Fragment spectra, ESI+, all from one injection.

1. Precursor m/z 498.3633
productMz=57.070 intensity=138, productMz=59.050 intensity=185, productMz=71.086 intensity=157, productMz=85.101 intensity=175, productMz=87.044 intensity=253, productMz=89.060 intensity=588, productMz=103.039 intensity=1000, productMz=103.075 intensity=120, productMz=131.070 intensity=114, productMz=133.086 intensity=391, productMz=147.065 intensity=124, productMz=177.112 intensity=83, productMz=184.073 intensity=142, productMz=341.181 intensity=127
[M+NH4]+ of C24H48O9; a weak lead is CCCCCCCCCCOCCOCCOCCOCCOCCOCCOCC(=O)O or something close to it. Retention time: 6.2 min.
Assigned peaks: 341.181: C14H29O9+ (loss of C10H23N); 184.073: C9H12O4+•; 177.112: C8H17O4+; 147.065: C6H11O4+; 131.070: C6H11O3+; 103.075: C5H11O2+; 103.039: C4H7O3+; 89.060: C4H9O2+; 87.044: C4H7O2+; 85.101: C6H13+; 71.086: C5H11+; 59.050: C3H7O+; 57.070: C4H9+
Structure candidates for C24H48O9 [M+NH4]+, most likely first: CCCCCCCCCCOCCOCCOCCOCCOCCOCCOCC(=O)O: 0.69; something else: 0.31

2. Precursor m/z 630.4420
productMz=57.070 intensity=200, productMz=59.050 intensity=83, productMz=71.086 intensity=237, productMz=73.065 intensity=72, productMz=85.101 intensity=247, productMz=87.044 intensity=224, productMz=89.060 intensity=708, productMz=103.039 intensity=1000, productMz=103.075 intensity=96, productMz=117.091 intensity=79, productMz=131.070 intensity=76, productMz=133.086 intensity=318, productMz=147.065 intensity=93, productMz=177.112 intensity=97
[M+NH4]+ of C30H60O12; a weak lead is CCCCCCCCCCOCCOCCOCCOCCOCCOCCOCCOCCOCCOCC(=O)O or something close to it. Retention time: 6.2 min.
Assigned peaks: 177.112: C8H17O4+; 147.065: C6H11O4+; 131.070: C6H11O3+; 117.091: C6H13O2+; 103.075: C5H11O2+; 103.039: C4H7O3+; 89.060: C4H9O2+; 87.044: C4H7O2+; 85.101: C6H13+; 73.065: C4H9O+; 71.086: C5H11+; 59.050: C3H7O+; 57.070: C4H9+
Structure candidates for C30H60O12 [M+NH4]+, most likely first: CCCCCCCCCCOCCOCCOCCOCCOCCOCCOCCOCCOCCOCC(=O)O: 0.70; something else: 0.30

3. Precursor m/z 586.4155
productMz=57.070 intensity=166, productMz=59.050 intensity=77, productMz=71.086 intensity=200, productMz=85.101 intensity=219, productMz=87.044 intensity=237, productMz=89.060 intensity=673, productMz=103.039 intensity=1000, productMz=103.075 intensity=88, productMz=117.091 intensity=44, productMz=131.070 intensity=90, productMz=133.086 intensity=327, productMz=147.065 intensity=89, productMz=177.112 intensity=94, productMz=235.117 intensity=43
[M+NH4]+ of C28H56O11; a weak lead is CCCCCCCCCCOCCOCCOCCOCCOCCOCCOCCOCCOCC(=O)O or something close to it. Class: Carboxylic acids and derivatives. Retention time: 6.2 min.
Assigned peaks: 235.117: C10H19O6+; 177.112: C8H17O4+; 147.065: C6H11O4+; 131.070: C6H11O3+; 117.091: C6H13O2+; 103.075: C5H11O2+; 103.039: C4H7O3+; 89.060: C4H9O2+; 87.044: C4H7O2+; 85.101: C6H13+; 71.086: C5H11+; 59.050: C3H7O+; 57.070: C4H9+
Structure candidates for C28H56O11 [M+NH4]+, most likely first: CCCCCCCCCCOCCOCCOCCOCCOCCOCCOCCOCCOCC(=O)O: 0.70; something else: 0.30

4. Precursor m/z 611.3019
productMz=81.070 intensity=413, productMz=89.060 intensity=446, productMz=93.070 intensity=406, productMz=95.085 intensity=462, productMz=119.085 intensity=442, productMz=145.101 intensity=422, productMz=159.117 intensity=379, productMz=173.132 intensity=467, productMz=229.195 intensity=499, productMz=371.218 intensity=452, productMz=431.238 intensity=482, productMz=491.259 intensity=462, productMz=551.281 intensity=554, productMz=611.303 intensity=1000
Losses from the precursor: C2H4O2 to 551.281, C6H12O6 to 431.238. By mass alone: 173.132 C13H17+, 159.117 C12H15+, 145.101 C11H13+, 119.085 C9H11+, 95.085 C7H11+, 93.070 C7H9+, 89.060 C4H9O2+, 81.070 C6H9+. Often a marker: 89.060 (polyethylene glycol unit); isomers are possible. Candidate ion formulas, none certain: C26H47N2O14+ (score 0.30, explains 100%). Retention time: 6.2 min.

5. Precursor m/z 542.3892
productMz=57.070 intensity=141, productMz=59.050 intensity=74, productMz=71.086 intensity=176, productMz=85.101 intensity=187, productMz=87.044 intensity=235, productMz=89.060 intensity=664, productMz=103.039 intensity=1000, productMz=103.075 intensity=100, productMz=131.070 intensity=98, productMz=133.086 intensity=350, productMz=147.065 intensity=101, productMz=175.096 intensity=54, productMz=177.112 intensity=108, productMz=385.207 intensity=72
[M+NH4]+ of C26H52O10; probably CCCCCCCCCCOCCOCCOCCOCCOCCOCCOCCOCC(=O)O or a near isomer. Class: Carboxylic acids and derivatives. Retention time: 6.2 min.
Assigned peaks: 385.207: C16H33O10+ (loss of C10H23N); 177.112: C8H17O4+; 175.096: C8H15O4+; 147.065: C6H11O4+; 131.070: C6H11O3+; 103.075: C5H11O2+; 103.039: C4H7O3+; 89.060: C4H9O2+; 87.044: C4H7O2+; 85.101: C6H13+; 71.086: C5H11+; 59.050: C3H7O+; 57.070: C4H9+
Structure candidates for C26H52O10 [M+NH4]+, most likely first: CCCCCCCCCCOCCOCCOCCOCCOCCOCCOCCOCC(=O)O: 0.74; something else: 0.26

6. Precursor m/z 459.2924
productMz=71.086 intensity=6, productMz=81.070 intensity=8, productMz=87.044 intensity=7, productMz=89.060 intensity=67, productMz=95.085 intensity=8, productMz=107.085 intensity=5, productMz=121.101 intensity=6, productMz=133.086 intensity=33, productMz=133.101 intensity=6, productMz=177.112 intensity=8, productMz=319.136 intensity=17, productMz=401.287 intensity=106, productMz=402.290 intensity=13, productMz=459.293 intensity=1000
[M+Na]+ of C22H44O8; a weak lead is CCCCCCCCCCOCCOCCOCCOCCOCCOCC(=O)O or something close to it. Retention time: 6.2 min.
Assigned peaks: 459.293: precursor; 401.287: C20H42NaO6+ (loss of C2H2O2); 319.136: C12H24NaO8+ (loss of C10H20); 177.112: C8H17O4+; 121.101: C9H13+; 107.085: C8H11+; 95.085: C7H11+; 89.060: C4H9O2+; 87.044: C4H7O2+; 81.070: C6H9+; 71.086: C5H11+
Structure candidates for C22H44O8 [M+Na]+, most likely first: CCCCCCCCCCOCCOCCOCCOCCOCCOCC(=O)O: 0.64; something else: 0.36

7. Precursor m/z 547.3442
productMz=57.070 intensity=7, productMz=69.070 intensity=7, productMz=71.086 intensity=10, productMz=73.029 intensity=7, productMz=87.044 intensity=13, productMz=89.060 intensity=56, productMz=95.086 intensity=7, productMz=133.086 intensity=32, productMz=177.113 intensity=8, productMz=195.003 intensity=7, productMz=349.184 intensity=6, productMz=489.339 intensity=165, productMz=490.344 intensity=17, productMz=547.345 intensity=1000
Ion formula probably C26H52NaO10+. This ion alone may not settle the call. Retention time: 6.2 min.
Assigned peaks: 547.345: precursor; 489.339: C24H50NaO8+ (loss of C2H2O2); 177.113: C8H17O4+; 95.086: C7H11+; 89.060: C4H9O2+; 87.044: C4H7O2+; 73.029: C3H5O2+; 71.086: C5H11+; 69.070: C5H9+; 57.070: C4H9+

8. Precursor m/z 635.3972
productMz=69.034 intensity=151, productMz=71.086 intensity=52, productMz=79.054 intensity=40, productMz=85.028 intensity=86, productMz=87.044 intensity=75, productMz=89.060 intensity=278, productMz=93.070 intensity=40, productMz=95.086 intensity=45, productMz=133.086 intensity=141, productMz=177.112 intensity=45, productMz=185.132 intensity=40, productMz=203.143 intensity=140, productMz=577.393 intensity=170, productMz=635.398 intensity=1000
[M+Na]+ of C30H60O12; a weak lead is CCCCCCCCCCOCCOCCOCCOCCOCCOCCOCCOCCOCCOCC(=O)O or something close to it. This ion alone may not settle the call. Retention time: 6.2 min.
Assigned peaks: 635.398: precursor; 203.143: C14H19O+; 185.132: C14H17+; 177.112: C8H17O4+; 95.086: C7H11+; 93.070: C7H9+; 89.060: C4H9O2+; 87.044: C4H7O2+; 85.028: C4H5O2+; 79.054: C6H7+; 71.086: C5H11+; 69.034: C4H5O+

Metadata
Species: Homo sapiens
MS platform: Q Exactive
Study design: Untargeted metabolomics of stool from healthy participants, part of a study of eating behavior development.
Sample: extract: ethanol-water (9:1); clinical group: healthy; method: C18 RP-UHPLC, Q Exactive, positive mode; material: stool
Dataset: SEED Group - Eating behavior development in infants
Tags: Metabolomics
MassIVE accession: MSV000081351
